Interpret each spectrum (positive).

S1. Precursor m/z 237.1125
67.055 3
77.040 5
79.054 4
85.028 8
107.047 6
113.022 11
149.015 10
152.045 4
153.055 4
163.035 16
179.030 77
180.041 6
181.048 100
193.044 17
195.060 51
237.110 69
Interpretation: Fragments with one fitting formula: 85.028 C4H5O2+, 77.040 C6H5+. Elutes at 390 s.

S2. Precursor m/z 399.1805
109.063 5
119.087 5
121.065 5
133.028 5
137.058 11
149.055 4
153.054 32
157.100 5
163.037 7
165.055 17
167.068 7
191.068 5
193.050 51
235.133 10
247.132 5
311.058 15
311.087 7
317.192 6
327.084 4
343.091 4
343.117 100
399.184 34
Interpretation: C23H27O6+; most likely C23H26O6 as [M+H]+. No structure assigned. Elutes at 393 s.
Assigned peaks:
m/z 119.087 C9H11+
m/z 121.065 C8H9O+
m/z 133.028 C8H5O2+
m/z 153.054 C8H9O3+
m/z 165.055 C9H9O3+
m/z 193.050 C10H9O4+
m/z 235.133 C14H19O3+
m/z 247.132 C15H19O3+
m/z 343.117 C19H19O6+ (C4H8 lost)
m/z 399.184 C23H27O6+ precursor

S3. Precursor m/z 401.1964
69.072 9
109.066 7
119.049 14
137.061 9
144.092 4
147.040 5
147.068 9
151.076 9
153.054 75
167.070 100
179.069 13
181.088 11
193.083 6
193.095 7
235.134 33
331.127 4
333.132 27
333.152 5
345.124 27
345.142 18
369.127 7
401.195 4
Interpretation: C23H29O6+; most likely C23H28O6 as [M+H]+. No structure assigned. Elutes at 393 s.
Assigned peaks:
m/z 109.066 C7H9O+
m/z 119.049 C8H7O+
m/z 137.061 C8H9O2+
m/z 151.076 C9H11O2+
m/z 153.054 C8H9O3+
m/z 167.070 C9H11O3+
m/z 179.069 C10H11O3+
m/z 235.134 C14H19O3+
m/z 333.132 C18H21O6+ (C5H8 lost)
m/z 401.195 C23H29O6+ precursor

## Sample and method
Source given for the study: unidentified soil organisms
Mass spectrometer: TripleTOF 5600
Method: positive mode, TripleTOF 5600
Material: soil
Title: Nitrogen deposition soil samples
